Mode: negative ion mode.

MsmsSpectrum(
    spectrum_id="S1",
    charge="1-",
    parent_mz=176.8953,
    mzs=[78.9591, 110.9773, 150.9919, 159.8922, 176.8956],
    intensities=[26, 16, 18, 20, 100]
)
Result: Likely inorganic or metal-containing ion. Confidence 0.65. RT = 7.4 min Collision energy 40.

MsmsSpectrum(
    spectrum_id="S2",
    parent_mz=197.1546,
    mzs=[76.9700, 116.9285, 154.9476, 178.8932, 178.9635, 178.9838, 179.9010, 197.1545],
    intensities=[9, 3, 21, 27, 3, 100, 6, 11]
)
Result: Tentative composition C12H21O2-. Much of the strong signal is not assigned to this ion. The spectrum may be mixed. RT = 7.4 min Collision energy 40.

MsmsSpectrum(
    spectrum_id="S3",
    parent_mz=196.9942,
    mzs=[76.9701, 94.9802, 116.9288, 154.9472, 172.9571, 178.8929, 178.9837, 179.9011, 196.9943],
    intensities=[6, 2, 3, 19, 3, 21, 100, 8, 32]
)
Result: Likely inorganic or metal-containing ion. Confidence 0.80. RT = 7.4 min Collision energy 40.

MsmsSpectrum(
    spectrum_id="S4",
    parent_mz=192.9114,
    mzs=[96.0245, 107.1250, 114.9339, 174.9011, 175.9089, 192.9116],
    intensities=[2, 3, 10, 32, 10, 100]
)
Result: Likely inorganic or metal-containing ion. Confidence 0.65. RT = 7.4 min Collision energy 40.

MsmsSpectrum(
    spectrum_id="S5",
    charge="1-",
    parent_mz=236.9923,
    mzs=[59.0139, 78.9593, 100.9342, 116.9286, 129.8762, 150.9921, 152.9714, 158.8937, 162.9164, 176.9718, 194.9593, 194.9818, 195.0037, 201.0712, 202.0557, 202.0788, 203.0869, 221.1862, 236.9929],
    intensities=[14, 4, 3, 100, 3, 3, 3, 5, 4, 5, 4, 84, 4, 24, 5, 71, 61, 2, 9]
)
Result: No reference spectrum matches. No formula scored well. Mass differences fit C2H2O to 194.9818. Small ions: 59.0139 C2H3O2-. The spectrum may be mixed. RT = 7.4 min Collision energy 40.

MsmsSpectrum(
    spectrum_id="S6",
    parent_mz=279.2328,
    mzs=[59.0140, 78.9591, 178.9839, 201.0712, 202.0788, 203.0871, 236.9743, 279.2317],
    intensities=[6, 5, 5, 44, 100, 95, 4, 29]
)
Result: Tentative composition C18H31O2-. Much of the strong signal is not assigned to this ion. RT = 7.4 min Collision energy 40.

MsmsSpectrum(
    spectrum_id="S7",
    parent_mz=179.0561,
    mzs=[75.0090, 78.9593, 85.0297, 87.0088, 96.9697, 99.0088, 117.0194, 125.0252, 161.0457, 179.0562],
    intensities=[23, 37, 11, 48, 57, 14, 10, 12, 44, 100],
    assignment=["C2H3O3-", "", "C4H5O2- (loss of C2H6O4)", "C3H3O3- (loss of C3H8O3)", "", "C4H3O3- (loss of C2H8O3)", "C4H5O4- (loss of C2H6O2)", "C6H5O3- (loss of 3 H2O)", "C6H9O5- (loss of H2O)", "C6H11O6- (precursor)"]
)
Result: The ion is C6H11O6-. Confidence 1.00. The spectrum may be mixed. RT = 7.4 min Collision energy 30.

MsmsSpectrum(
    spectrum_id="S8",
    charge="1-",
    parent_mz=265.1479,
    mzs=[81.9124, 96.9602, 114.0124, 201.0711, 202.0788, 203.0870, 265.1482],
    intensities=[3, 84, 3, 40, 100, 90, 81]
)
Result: The ion is C12H25O4S-. Much of the strong signal is not assigned to this ion. RT = 7.4 min Collision energy 40.

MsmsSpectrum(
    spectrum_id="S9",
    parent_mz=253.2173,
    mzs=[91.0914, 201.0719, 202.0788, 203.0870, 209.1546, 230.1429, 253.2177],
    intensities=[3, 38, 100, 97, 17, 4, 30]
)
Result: Likely formula C16H30O2 ([M-H]-, ion C16H29O2-). Much of the strong signal is not assigned to this ion. The spectrum may be mixed. RT = 7.4 min Collision energy 40.

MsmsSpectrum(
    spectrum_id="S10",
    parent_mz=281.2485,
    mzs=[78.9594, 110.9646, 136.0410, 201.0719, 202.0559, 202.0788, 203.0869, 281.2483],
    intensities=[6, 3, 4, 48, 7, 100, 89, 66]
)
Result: The ion is C18H33O2-. Much of the strong signal is not assigned to this ion. RT = 7.4 min Collision energy 40.

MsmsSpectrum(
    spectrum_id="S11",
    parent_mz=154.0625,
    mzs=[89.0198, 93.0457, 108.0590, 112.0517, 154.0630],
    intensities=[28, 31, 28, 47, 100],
    assignment=["", "C5H5N2- (loss of CH3NO2)", "", "C4H6N3O- (loss of C2H2O)", "C6H8N3O2- (precursor)"]
)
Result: Tentative composition C6H8N3O2-. Confidence 0.73. RT = 7.4 min Collision energy 30.

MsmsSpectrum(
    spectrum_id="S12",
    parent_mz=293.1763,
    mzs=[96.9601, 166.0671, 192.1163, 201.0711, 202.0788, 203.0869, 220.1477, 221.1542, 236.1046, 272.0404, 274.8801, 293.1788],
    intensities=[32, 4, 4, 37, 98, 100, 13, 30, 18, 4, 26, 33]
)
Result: Tentative composition C17H25O4-. Much of the strong signal is not assigned to this ion. RT = 7.4 min Collision energy 40.

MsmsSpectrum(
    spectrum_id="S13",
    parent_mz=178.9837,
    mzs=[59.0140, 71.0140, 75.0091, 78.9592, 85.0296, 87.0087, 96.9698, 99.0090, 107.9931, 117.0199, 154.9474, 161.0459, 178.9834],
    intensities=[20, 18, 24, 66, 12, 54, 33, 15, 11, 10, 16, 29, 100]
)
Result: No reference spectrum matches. No formula scored well. Small ions: 75.0091 C2H3O3-. The spectrum may be mixed. RT = 7.4 min Collision energy 40.

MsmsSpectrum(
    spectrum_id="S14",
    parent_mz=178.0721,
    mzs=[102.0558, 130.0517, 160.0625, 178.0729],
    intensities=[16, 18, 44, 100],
    assignment=["C4H8NO2- (loss of C2H4O3)", "C5H8NO3- (loss of CH4O2)", "C6H10NO4- (loss of H2O)", "C6H12NO5- (precursor)"]
)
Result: Likely formula C6H13NO5 ([M-H]-, ion C6H12NO5-). Confidence 0.85. RT = 7.4 min Collision energy 30.
Possible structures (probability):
2-amino-5,5,6-trihydroxyhexanoic acid, NC(CCC(O)(O)CO)C(=O)O as [M-H]- 0.26
Tricine, O=C(O)CNC(CO)(CO)CO as [M-H]- 0.09
N-Lactoyl ethanolamine, CC(O)C(=O)NCCO as [M+HCOO]- 0.08
other 0.57

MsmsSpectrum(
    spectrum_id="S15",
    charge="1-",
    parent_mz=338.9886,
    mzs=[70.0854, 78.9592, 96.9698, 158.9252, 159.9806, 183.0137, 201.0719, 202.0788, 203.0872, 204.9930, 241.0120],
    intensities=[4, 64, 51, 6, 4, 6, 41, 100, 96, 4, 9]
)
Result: Tentative composition C6H13O12P2-. Much of the strong signal is not assigned to this ion. RT = 7.4 min Collision energy 50.

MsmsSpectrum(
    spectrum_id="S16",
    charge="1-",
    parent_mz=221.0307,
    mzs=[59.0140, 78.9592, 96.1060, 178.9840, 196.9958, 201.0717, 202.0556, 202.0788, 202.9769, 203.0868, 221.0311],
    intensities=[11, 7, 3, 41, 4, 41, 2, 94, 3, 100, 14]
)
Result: Tentative composition C7H9O8-. Another ion of the same compound would help confirm this. Much of the strong signal is not assigned to this ion. RT = 7.5 min Collision energy 50.

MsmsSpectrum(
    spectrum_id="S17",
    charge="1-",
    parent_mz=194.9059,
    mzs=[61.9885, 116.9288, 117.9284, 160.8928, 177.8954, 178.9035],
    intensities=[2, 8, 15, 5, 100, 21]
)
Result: Likely inorganic or metal-containing ion. Confidence 0.80. RT = 7.5 min Collision energy 40.

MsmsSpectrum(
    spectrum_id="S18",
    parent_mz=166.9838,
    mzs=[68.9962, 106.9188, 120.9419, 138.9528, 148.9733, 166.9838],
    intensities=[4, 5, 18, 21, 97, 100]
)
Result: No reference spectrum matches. Tentative formulas, best first: C4H7O3S2- (score 0.55, explains 63%). The first would be C4H8O3S2 as [M-H]-. Assuming C4H7O3S2-: fragment formulas: 148.9733 C4H5O2S2-, 138.9528 C2H3O3S2-, 120.9419 C2HO2S2-. Mass differences fit H2O to 148.9733, C2H4 to 138.9528, C2H6O to 120.9419. RT = 7.5 min Collision energy 40.

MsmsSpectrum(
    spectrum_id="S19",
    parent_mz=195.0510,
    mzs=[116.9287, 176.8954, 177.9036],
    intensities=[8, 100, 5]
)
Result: Tentative composition C6H11O7-. The spectrum may be mixed. RT = 7.5 min Collision energy 30.

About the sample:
Acquired on: Thermo Orbitrap Exploris 120
Run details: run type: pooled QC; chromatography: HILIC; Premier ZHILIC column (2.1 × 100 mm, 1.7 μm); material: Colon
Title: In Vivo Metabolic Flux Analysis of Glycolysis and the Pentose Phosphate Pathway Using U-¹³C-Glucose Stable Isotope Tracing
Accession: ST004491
